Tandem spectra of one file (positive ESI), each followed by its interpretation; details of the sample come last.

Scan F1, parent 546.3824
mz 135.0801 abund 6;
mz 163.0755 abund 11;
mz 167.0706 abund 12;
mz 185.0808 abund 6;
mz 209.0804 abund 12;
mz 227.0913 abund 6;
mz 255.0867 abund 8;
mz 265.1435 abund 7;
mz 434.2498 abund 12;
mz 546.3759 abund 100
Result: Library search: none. No formula scored well. By mass alone: 167.0706 C9H11O3+, 135.0801 C9H11O+. It comes off at 514 s.

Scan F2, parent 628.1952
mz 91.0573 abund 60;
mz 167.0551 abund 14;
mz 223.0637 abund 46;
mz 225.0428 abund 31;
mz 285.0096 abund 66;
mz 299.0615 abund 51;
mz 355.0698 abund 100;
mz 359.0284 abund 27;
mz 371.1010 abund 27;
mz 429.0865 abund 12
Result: Likely siloxane background ion. Estimated probability 0.95. It comes off at 518 s.

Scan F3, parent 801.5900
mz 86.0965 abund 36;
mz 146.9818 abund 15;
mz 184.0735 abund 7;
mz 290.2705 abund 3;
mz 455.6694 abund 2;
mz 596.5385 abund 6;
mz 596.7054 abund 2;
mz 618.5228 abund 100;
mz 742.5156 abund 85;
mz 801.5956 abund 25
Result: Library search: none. No formula scored well. Mass differences fit C3H9N to 742.5156. By mass alone: 86.0965 C5H12N+. It comes off at 518 s.

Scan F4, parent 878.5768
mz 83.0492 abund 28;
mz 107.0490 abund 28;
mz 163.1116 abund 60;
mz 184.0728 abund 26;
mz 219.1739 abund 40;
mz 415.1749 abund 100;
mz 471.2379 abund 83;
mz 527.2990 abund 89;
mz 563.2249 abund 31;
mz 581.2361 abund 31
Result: C52H80NO10+; most likely C52H76O10 as [M+NH4]+. No structure assigned. Likely class: Benzene and substituted derivatives. Estimated probability 0.75. It comes off at 523 s.
Annotated peaks: m/z 83.0492 C5H7O+; m/z 107.0490 C7H7O+; m/z 163.1116 C11H15O+; m/z 184.0728 C9H12O4+•; m/z 219.1739 C15H23O+; m/z 415.1749 C23H27O7+; m/z 471.2379 C27H35O7+; m/z 527.2990 C31H43O7+; m/z 581.2361 C32H37O10+

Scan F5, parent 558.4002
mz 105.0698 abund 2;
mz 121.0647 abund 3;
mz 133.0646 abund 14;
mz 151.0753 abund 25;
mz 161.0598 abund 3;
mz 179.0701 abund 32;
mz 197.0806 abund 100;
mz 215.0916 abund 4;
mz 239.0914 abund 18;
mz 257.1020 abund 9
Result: C30H56NO8+; most likely C30H52O8 as [M+NH4]+. No structure assigned. Estimated probability 0.85. It comes off at 526 s.
Annotated peaks: m/z 133.0646 C9H9O+; m/z 151.0753 C9H11O2+; m/z 179.0701 C10H11O3+; m/z 197.0806 C10H13O4+; m/z 215.0916 C10H15O5+; m/z 239.0914 C12H15O5+; m/z 257.1020 C12H17O6+

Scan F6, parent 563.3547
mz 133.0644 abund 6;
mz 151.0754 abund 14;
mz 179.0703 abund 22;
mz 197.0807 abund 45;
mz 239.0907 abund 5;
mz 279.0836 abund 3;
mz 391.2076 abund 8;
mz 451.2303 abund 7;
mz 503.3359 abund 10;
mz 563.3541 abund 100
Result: C30H52NaO8+; most likely C30H52O8 as [M+Na]+. No structure assigned. This ion alone may not settle the call. Estimated probability 0.79. It comes off at 527 s.
Annotated peaks: m/z 133.0644 C9H9O+; m/z 151.0754 C9H11O2+; m/z 179.0703 C10H11O3+; m/z 197.0807 C10H13O4+; m/z 239.0907 C12H15O5+; m/z 279.0836 C12H16NaO6+; m/z 391.2076 C20H32NaO6+; m/z 451.2303 C22H36NaO8+; m/z 563.3541 C30H52NaO8+ precursor

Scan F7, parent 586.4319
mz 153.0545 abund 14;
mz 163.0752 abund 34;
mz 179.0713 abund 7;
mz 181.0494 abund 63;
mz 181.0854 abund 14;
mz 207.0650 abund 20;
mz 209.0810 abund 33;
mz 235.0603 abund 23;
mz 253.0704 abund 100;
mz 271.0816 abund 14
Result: C32H60NO8+; most likely C32H56O8 as [M+NH4]+. No structure assigned. Estimated probability 0.77. It comes off at 527 s.
Annotated peaks: m/z 153.0545 C8H9O3+; m/z 163.0752 C10H11O2+; m/z 181.0494 C9H9O4+; m/z 181.0854 C10H13O3+; m/z 207.0650 C11H11O4+; m/z 209.0810 C11H13O4+; m/z 235.0603 C12H11O5+; m/z 253.0704 C12H13O6+; m/z 271.0816 C12H15O7+

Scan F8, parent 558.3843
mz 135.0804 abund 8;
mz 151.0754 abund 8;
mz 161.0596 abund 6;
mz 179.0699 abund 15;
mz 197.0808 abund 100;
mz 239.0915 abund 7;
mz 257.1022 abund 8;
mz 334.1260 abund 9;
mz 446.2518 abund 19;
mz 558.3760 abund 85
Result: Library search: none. Candidate ion formulas, none certain: C26H56NO11+ 0.29. By mass alone: 135.0804 C9H11O+. It comes off at 533 s.

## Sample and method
Organism or sample type: Tunicata
Mass spectrometer: 6545 Q-TOF LC/MS
Preparation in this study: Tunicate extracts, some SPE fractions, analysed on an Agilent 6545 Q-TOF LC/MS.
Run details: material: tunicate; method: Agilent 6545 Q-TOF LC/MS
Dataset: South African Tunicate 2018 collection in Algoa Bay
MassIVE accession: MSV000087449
